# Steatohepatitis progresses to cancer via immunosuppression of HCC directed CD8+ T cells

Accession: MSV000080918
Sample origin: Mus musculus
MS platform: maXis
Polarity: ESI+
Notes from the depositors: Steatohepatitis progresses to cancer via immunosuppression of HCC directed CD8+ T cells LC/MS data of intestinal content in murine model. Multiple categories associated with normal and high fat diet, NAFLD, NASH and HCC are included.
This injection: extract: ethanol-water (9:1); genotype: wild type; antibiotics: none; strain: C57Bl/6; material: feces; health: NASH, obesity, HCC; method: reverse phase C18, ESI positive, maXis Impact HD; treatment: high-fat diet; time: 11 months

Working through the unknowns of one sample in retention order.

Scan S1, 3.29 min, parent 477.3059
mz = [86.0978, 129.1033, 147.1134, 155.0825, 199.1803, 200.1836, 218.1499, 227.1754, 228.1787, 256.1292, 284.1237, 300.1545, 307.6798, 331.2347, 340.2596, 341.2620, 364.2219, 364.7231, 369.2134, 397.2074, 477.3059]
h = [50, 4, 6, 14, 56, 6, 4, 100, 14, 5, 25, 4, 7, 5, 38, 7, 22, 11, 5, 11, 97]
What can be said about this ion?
Small ions: 155.0825 C7H11N2O2+, 147.1134 C6H15N2O2+.

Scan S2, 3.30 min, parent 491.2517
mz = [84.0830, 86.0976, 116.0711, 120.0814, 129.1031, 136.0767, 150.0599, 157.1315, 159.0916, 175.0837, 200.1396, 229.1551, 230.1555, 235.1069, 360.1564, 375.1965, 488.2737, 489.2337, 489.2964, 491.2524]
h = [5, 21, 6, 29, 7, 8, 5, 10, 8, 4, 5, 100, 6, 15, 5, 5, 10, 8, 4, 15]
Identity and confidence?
Ion C24H35N4O7+, likely [M+H]+ of C24H34N4O7; structure open. A better scan would help confirm this.
Peak assignments: 491.2524 C24H35N4O7+ (precursor); 360.1564 C18H22N3O5+; 229.1551 C11H21N2O3+; 200.1396 C9H18N3O2+; 175.0837 C5H11N4O3+; 159.0916 C10H11N2+; 136.0767 C8H10NO+; 129.1031 C6H13N2O+; 120.0814 C8H10N+; 116.0711 C5H10NO2+; 86.0976 C5H12N+
Structure candidates for C24H34N4O7 [M+H]+, most likely first: 10% CCC(C)C(NC(=O)C1CCCN1C(=O)C(Cc1ccccc1)NC(=O)C(N)CC(=O)O)C(=O)O (in silico); 3% CC(C)CC(NC(=O)C1CCCN1C(=O)C(Cc1ccccc1)NC(=O)C(N)CC(=O)O)C(=O)O (in silico); 87% other

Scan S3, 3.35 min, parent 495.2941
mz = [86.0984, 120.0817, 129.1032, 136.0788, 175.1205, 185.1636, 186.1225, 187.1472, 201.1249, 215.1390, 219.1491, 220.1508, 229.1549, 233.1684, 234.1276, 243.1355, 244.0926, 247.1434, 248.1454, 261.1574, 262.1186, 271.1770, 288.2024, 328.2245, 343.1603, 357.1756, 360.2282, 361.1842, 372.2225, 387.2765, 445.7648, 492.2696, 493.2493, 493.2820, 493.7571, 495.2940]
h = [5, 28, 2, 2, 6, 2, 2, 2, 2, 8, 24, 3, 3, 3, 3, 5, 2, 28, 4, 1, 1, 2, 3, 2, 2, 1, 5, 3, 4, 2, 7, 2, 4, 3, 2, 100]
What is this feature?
Small ions: 129.1032 C6H13N2O+, 120.0817 C8H10N+. Possible markers: 120.0817 (phenylalanine immonium).
